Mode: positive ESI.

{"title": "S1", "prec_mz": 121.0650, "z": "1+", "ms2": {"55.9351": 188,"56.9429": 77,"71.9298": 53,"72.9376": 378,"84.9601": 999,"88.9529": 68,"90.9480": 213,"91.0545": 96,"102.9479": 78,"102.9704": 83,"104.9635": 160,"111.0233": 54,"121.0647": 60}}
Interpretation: Tentative composition C8H9O+. The call may need more than this one scan. Some main peaks are unassigned, so the spectrum may be mixed. It comes off at 800 s.

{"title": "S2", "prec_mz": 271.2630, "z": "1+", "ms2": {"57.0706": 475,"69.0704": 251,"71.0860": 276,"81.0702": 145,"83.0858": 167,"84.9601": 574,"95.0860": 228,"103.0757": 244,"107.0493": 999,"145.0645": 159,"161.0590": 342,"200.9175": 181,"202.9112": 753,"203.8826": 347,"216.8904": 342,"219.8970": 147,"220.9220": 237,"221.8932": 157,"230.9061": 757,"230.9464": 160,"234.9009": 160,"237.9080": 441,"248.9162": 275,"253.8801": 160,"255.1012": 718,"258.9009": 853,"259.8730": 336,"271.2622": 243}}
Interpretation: Ion C17H35O2+, likely [M+H]+ of C17H34O2; structure open. Some main peaks are unassigned, so the spectrum may be mixed. It comes off at 801 s.

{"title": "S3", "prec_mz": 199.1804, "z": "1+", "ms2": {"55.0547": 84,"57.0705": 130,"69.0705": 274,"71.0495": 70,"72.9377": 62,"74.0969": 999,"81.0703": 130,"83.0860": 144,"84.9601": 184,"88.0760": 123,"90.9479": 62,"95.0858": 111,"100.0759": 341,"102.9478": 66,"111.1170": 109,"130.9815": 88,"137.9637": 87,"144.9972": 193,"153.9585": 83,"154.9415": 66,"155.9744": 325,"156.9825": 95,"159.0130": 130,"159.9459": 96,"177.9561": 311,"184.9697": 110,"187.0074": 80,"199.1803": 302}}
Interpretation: Ion C11H23N2O+, likely [M+H]+ of C11H22N2O; structure open. It comes off at 801 s.
Peak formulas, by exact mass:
- 55.0547: C4H7+
- 57.0705: C4H9+
- 69.0705: C5H9+
- 71.0495: C4H7O+
- 74.0969: C4H12N+
- 81.0703: C6H9+
- 83.0860: C6H11+
- 88.0760: C4H10NO+
- 95.0858: C7H11+
- 100.0759: C5H10NO+ (loss of C6H13N)
- 111.1170: C8H15+ (loss of C3H8N2O)
- 199.1803: precursor

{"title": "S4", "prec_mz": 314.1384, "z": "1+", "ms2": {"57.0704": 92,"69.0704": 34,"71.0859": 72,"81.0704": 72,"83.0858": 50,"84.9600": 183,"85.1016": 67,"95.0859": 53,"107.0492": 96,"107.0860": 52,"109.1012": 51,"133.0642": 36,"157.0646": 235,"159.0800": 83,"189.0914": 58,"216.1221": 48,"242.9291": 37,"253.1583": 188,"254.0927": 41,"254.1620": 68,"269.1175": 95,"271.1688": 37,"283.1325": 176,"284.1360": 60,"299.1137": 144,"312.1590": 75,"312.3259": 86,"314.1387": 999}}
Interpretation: Tentative composition C18H20NO4+. It comes off at 801 s.

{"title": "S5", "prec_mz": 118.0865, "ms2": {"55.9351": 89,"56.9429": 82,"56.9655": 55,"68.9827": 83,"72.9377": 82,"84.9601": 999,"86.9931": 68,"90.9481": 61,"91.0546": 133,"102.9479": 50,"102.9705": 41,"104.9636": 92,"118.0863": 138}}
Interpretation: Tentative composition C5H12NO2+. This scan alone may not settle the call. Some main peaks are unassigned, so the spectrum may be mixed. It comes off at 801 s.

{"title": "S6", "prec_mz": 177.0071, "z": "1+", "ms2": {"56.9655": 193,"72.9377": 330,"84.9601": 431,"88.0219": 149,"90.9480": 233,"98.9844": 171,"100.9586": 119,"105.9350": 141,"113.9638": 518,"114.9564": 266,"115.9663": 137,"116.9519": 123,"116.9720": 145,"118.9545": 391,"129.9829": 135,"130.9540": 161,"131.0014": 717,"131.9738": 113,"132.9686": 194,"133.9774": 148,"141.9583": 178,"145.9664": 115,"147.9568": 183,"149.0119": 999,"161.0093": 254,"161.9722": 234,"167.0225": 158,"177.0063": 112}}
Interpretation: Reads as inorganic or metal-containing ion. It comes off at 802 s.

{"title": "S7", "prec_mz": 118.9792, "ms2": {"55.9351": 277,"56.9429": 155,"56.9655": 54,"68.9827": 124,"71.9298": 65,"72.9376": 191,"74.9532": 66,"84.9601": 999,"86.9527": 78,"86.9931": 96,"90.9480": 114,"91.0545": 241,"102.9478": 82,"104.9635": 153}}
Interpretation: Reads as inorganic or metal-containing ion. It comes off at 802 s.

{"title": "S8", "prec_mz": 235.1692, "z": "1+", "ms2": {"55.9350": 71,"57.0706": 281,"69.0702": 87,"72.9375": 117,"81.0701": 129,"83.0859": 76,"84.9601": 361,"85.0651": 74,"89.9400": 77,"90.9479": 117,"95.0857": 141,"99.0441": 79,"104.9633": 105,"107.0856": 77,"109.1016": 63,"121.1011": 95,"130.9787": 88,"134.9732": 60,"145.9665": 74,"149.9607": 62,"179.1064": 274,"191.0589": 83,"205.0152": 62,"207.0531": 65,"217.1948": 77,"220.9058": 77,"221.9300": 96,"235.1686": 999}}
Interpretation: Ion formula C15H23O2+; adduct and structure open. It comes off at 802 s.

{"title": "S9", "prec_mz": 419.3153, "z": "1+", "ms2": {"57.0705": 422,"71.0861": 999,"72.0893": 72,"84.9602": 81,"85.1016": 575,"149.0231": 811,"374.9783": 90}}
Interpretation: Ion C26H43O4+, likely [M+H]+ of C26H42O4; structure open. Class: Benzene and substituted derivatives. It comes off at 803 s.
Possible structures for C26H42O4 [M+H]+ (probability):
- Diisononyl phthalate, CC(C)CCCCCCOC(=O)c1ccccc1C(=O)OCCCCCCC(C)C 30%
- Bis(3,5,5-trimethylhexyl) phthalate, CC(CCOC(=O)c1ccccc1C(=O)OCCC(C)CC(C)(C)C)CC(C)(C)C 5%
- bis(2,4-dimethylheptyl) benzene-1,2-dicarboxylate, CCCC(C)CC(C)COC(=O)c1ccccc1C(=O)OCC(C)CC(C)CCC 3%
- something else 62%
Peak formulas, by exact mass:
- 57.0705: C4H9+
- 71.0861: C5H11+
- 85.1016: C6H13+
- 149.0231: C8H5O3+

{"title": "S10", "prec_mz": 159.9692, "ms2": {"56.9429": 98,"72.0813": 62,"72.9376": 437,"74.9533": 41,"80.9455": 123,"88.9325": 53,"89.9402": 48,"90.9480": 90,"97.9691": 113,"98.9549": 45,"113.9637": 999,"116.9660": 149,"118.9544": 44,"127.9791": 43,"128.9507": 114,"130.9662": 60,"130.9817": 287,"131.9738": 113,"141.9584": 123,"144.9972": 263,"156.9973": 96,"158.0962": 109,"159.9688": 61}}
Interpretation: Reads as inorganic or metal-containing ion. It comes off at 803 s.

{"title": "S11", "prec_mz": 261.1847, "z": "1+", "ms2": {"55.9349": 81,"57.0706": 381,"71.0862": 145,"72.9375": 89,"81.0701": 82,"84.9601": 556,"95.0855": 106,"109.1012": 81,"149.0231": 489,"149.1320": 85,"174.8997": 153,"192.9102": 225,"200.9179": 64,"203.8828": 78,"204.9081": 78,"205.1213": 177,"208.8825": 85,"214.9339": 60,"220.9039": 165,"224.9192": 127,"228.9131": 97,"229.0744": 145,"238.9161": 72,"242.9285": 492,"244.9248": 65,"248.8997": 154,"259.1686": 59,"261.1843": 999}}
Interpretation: Tentative composition C17H25O2+. The call may need more than this one scan. Some main peaks are unassigned, so the spectrum may be mixed. It comes off at 804 s.

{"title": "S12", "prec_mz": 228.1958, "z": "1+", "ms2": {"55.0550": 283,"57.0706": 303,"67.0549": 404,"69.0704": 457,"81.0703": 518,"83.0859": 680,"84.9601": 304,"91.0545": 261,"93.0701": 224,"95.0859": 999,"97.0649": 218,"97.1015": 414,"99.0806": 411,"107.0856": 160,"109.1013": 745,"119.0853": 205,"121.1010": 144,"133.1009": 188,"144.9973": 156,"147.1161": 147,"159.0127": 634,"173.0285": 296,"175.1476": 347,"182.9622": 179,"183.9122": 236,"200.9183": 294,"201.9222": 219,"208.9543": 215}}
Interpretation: Ion C13H26NO2+, likely [M+NH4]+ of C13H22O2; structure open. It comes off at 805 s.
Peak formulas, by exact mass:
- 55.0550: C4H7+
- 57.0706: C4H9+
- 67.0549: C5H7+
- 69.0704: C5H9+
- 81.0703: C6H9+
- 83.0859: C6H11+
- 91.0545: C7H7+
- 93.0701: C7H9+
- 95.0859: C7H11+
- 97.0649: C6H9O+
- 97.1015: C7H13+
- 99.0806: C6H11O+
- 107.0856: C8H11+
- 109.1013: C8H13+
- 119.0853: C9H11+
- 121.1010: C9H13+
- 133.1009: C10H13+ (loss of C3H13NO2)
- 147.1161: C11H15+ (loss of C2H11NO2)
- 175.1476: C13H19+ (loss of 2 H2O + NH3)

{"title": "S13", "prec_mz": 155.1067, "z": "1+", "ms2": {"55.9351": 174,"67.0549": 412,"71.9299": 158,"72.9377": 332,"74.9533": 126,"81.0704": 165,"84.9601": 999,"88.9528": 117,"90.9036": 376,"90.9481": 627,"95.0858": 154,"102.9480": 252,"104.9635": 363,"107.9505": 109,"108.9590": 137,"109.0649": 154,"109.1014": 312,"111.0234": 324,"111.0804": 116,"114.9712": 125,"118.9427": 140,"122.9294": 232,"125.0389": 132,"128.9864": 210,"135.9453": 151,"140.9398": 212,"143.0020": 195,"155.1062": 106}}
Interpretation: Ion C9H15O2+, likely [M+H]+ of C9H14O2; structure open. Some main peaks are unassigned, so the spectrum may be mixed. It comes off at 805 s.

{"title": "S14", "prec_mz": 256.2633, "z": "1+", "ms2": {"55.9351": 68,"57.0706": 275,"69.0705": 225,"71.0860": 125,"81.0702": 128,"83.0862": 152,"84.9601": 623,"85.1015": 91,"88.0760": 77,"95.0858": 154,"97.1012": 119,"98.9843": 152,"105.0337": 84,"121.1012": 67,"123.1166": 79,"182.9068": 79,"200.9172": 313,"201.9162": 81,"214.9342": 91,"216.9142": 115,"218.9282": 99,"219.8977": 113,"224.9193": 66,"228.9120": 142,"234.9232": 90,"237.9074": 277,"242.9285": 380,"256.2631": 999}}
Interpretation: Tentative composition C16H34NO+. It comes off at 805 s.

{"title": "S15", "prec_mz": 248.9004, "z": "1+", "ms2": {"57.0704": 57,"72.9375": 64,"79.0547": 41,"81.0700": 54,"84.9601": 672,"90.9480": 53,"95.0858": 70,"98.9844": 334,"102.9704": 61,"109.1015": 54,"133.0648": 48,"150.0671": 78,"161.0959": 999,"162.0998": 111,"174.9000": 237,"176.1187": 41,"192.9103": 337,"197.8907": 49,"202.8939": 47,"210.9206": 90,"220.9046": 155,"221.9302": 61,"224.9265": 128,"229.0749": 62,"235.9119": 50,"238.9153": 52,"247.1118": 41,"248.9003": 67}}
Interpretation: Reads as inorganic or metal-containing ion. It comes off at 805 s.

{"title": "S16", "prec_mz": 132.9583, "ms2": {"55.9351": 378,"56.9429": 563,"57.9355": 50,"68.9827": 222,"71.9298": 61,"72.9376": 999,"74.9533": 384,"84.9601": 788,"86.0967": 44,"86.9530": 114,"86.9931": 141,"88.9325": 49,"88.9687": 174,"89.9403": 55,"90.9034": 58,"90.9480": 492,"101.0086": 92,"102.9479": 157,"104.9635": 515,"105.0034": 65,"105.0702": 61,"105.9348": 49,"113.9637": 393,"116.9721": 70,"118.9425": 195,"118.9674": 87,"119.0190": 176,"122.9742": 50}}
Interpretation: Reads as inorganic or metal-containing ion. It comes off at 806 s.

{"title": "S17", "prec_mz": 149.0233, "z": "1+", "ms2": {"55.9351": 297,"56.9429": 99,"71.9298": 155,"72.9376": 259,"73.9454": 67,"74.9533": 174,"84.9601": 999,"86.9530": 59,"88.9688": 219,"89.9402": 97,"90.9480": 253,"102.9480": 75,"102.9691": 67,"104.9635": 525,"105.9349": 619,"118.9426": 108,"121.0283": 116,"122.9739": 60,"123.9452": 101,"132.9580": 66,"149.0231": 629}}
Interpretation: Tentative composition C8H5O3+. Possibly formed in the source. Some main peaks are unassigned, so the spectrum may be mixed. It comes off at 806 s.

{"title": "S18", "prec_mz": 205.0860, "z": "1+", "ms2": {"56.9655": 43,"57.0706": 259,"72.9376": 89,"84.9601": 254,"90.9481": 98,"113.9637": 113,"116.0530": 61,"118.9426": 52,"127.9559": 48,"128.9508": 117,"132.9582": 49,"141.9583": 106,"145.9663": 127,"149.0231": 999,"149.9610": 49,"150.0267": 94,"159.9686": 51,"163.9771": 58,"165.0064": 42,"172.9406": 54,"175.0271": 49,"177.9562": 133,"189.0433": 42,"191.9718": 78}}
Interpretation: Tentative composition C12H13O3+. It comes off at 806 s.
Possible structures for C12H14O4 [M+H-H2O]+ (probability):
- Monobutyl phthalate, CCCCOC(=O)c1ccccc1C(=O)O 25%
- something else 75%
Peak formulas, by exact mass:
- 57.0706: C4H9+
- 149.0231: C8H5O3+ (loss of C4H8)

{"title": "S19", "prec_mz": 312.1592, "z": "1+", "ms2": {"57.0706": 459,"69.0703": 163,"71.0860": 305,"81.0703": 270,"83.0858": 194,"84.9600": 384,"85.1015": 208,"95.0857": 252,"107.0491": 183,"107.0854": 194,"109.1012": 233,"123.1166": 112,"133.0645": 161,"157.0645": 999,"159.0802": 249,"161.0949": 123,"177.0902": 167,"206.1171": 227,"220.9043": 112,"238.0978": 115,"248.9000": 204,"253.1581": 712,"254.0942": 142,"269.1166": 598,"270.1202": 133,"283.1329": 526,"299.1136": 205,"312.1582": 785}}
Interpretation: Ion C19H22NO3+, likely [M+H]+ of C19H21NO3; structure open. It comes off at 806 s.
Possible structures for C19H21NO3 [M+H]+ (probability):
- Pronuciferine, COc1cc2c3c(c1OC)C1(C=CC(=O)C=C1)CC3N(C)CC2 17%
- something else 83%
Peak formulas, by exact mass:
- 57.0706: C4H9+
- 69.0703: C5H9+
- 71.0860: C5H11+
- 81.0703: C6H9+
- 83.0858: C6H11+
- 85.1015: C6H13+
- 95.0857: C7H11+
- 107.0491: C7H7O+
- 107.0854: C8H11+
- 109.1012: C8H13+
- 123.1166: C9H15+
- 133.0645: C9H9O+
- 157.0645: C11H9O+
- 159.0802: C11H11O+
- 206.1171: C12H16NO2+
- 253.1581: C18H21O+ (loss of CHNO2)
- 254.0942: C16H14O3+•
- 269.1166: C17H17O3+ (loss of C2H5N)
- 283.1329: C18H19O3+ (loss of CH3N)
- 312.1582: precursor

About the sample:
Sample origin: Nelumbo nucifera
Instrument: Q Exactive
Study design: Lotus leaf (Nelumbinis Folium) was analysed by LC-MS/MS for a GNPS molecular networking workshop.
Method: Q Exactive
Material: leaf
Study: Workshop molecular network
Tags: Lotus leaf (Nelumbinis Folium), GNPS
